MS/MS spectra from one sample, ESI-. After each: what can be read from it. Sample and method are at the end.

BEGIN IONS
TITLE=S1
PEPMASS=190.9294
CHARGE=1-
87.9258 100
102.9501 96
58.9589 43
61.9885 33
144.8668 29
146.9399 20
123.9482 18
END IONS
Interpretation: Reads as inorganic or metal-containing ion. (p = 0.80). Eluted at 1309 s. Energy setting: 53.

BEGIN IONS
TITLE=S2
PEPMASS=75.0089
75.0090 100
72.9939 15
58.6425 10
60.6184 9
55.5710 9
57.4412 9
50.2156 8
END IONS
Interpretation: Ion formula C2H3O3-; adduct and structure open. This scan alone may not settle the call. Eluted at 1313 s. Energy setting: 53.

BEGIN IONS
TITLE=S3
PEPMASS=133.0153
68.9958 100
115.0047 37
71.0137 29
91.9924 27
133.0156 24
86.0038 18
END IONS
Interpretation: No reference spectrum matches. No confident formula. Losses from the precursor: H2O to 115.0047. By mass alone: 71.0137 C3H3O2-. The spectrum may be mixed. Eluted at 1313 s. Energy setting: 53.

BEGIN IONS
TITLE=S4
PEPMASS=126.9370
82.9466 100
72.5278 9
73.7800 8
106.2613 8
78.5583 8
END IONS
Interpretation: Reads as inorganic or metal-containing ion. This scan alone may not settle the call. (p = 0.75). Eluted at 1315 s. Energy setting: 53.

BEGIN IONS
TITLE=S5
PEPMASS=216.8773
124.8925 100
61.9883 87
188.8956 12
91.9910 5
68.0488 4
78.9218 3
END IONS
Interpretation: Reads as inorganic or metal-containing ion. (p = 0.80). Eluted at 1319 s. Energy setting: 53.

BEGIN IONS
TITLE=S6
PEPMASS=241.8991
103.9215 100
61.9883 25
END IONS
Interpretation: Reads as inorganic or metal-containing ion. This scan alone may not settle the call. (p = 0.78). Eluted at 1322 s. Energy setting: 53.

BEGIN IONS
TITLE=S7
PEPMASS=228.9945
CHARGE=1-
68.9958 100 CF3-
112.9869 28
182.9895 7 C3HF6O2-
END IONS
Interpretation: Best ion formula, uncertain: C4H3F6O4-. (p = 0.84). Eluted at 1325 s. Energy setting: 53.

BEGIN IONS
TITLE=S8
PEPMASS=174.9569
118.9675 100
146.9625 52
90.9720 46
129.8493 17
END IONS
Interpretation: Reads as inorganic or metal-containing ion. This scan alone may not settle the call. (p = 0.78). Eluted at 1329 s. Energy setting: 53.

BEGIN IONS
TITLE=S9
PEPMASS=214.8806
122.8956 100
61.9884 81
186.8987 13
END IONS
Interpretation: Reads as inorganic or metal-containing ion. (p = 0.80). Eluted at 1335 s. Energy setting: 53.

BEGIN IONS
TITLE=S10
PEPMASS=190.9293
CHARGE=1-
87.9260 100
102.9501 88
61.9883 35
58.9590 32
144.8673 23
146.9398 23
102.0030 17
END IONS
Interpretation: Reads as inorganic or metal-containing ion. (p = 0.80). Eluted at 1335 s. Energy setting: 53.

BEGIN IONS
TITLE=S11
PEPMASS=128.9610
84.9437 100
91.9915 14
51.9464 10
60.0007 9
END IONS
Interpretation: Reads as inorganic or metal-containing ion. (p = 0.65) The spectrum may be mixed. Eluted at 1335 s. Energy setting: 53.

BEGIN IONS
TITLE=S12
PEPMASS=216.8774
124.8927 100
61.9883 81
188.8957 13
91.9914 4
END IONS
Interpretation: Reads as inorganic or metal-containing ion. (p = 0.80). Eluted at 1341 s. Energy setting: 53.

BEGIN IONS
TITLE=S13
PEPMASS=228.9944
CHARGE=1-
68.9959 100 CF3-
69.9994 36
112.9867 14
183.9927 9
113.9907 9
END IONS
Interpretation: Best ion formula, uncertain: C4H3F6O4-. This scan alone may not settle the call. (p = 0.83). Eluted at 1342 s. Energy setting: 53.

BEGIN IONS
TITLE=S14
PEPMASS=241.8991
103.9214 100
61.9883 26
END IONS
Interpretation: Reads as inorganic or metal-containing ion. (p = 0.80). Eluted at 1344 s. Energy setting: 53.

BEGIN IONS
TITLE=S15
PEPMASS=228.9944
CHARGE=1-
68.9959 100 CF3-
112.9871 28
182.9895 7 C3HF6O2-
END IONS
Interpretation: Best ion formula, uncertain: C4H3F6O4-. (p = 0.84). Eluted at 1348 s. Energy setting: 53.

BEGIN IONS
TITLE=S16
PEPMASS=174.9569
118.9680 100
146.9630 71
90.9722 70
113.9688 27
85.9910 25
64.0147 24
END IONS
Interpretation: Probably not a sample metabolite as such: calcium adduct ion, CaC3H3O6-. (p = 0.89). Eluted at 1354 s. Energy setting: 53.

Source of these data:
Sample origin: Mus musculus
MS platform: Thermo Q Exactive Orbitrap
Preparation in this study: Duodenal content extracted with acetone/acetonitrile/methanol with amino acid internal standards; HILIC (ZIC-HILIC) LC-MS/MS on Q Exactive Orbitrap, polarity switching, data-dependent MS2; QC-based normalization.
Material: duodenum intestinal content
Time: 4 h after injection
Treatment: intracerebroventricular leptin
Dose: 3 µg per mouse
Sample metadata: treatment group: Leptin
Study: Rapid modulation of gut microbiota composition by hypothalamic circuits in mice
